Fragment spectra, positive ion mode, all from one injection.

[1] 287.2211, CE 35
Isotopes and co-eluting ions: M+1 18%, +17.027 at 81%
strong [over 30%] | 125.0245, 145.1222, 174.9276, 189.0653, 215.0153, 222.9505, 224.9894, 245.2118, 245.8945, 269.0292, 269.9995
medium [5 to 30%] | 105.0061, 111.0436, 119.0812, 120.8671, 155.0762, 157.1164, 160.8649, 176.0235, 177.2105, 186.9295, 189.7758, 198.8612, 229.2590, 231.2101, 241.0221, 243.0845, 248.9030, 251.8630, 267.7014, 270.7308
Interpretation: Tentative composition C16H31O4+. Much of the strong signal is not assigned to this ion. It comes off at 8.3 min.

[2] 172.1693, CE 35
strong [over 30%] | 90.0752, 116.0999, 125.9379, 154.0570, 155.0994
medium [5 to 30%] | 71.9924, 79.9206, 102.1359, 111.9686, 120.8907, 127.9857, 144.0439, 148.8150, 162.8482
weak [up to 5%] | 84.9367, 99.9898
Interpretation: Tentative composition C10H22NO+. Much of the strong signal is not assigned to this ion. The spectrum may be mixed. It comes off at 8.3 min.

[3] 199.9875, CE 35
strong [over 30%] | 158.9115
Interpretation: Likely inorganic or metal-containing ion. A better scan would help confirm this. It comes off at 8.3 min.

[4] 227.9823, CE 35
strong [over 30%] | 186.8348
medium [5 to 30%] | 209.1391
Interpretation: Likely inorganic or metal-containing ion. A better scan would help confirm this. It comes off at 8.3 min.

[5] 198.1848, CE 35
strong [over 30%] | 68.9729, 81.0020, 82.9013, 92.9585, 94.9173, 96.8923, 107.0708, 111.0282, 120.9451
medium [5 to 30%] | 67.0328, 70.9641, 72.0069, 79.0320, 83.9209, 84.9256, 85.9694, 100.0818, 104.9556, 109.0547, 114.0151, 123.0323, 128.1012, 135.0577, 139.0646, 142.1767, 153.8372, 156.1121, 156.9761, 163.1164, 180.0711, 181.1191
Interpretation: Tentative composition C12H24NO+. Much of the strong signal is not assigned to this ion. It comes off at 8.3 min.

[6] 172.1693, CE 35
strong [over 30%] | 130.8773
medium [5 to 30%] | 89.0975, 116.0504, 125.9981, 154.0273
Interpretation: Tentative composition C10H22NO+. Much of the strong signal is not assigned to this ion. The spectrum may be mixed. It comes off at 8.4 min.

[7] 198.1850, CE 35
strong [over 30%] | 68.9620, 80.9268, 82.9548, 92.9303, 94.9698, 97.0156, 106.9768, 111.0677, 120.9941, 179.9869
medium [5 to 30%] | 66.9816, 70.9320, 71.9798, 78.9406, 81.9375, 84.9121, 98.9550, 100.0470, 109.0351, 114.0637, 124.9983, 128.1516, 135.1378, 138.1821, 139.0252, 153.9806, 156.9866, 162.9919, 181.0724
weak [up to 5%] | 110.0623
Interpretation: Tentative composition C12H24NO+. Much of the strong signal is not assigned to this ion. It comes off at 8.4 min.

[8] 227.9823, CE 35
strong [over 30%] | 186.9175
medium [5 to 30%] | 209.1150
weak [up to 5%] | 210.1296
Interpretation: Likely inorganic or metal-containing ion. A better scan would help confirm this. The spectrum may be mixed. It comes off at 8.4 min.

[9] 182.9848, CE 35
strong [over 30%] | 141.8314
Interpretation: Likely inorganic or metal-containing ion. It comes off at 8.4 min.

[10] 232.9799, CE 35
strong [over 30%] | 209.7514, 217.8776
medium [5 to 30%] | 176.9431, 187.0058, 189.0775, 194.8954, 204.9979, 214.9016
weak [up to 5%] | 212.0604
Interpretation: Likely inorganic or metal-containing ion. It comes off at 8.6 min.

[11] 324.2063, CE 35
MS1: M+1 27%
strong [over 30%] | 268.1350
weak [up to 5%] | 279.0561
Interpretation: Tentative composition C20H26N3O+. A better scan would help confirm this. Much of the strong signal is not assigned to this ion. It comes off at 8.7 min.

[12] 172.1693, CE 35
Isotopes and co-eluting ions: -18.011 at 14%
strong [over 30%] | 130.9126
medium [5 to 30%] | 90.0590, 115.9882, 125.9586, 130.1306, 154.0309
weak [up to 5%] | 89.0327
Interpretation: Tentative composition C10H22NO+. Much of the strong signal is not assigned to this ion. It comes off at 8.7 min.

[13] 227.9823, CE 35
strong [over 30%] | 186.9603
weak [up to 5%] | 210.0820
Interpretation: Likely inorganic or metal-containing ion. A better scan would help confirm this. It comes off at 8.8 min.

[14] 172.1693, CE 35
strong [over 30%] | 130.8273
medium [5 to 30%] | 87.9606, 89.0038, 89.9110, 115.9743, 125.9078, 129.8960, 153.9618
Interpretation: Tentative composition C10H22NO+. A better scan would help confirm this. Much of the strong signal is not assigned to this ion. It comes off at 8.8 min.

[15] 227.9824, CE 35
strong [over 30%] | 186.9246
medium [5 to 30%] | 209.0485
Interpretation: Likely inorganic or metal-containing ion. A better scan would help confirm this. It comes off at 8.8 min.

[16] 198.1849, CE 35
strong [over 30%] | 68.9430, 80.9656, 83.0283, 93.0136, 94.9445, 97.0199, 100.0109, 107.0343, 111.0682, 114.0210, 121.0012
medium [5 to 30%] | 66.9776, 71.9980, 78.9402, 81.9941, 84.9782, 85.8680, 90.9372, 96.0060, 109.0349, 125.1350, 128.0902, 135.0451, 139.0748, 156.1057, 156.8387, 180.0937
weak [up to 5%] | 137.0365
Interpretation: Tentative composition C12H24NO+. A better scan would help confirm this. Much of the strong signal is not assigned to this ion. The spectrum may be mixed. It comes off at 8.8 min.

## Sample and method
Instrument: LTQ-FT (Thermo Fisher Scientific)
Sample metadata: blank injection
Title: LC-MS analysis of parsley
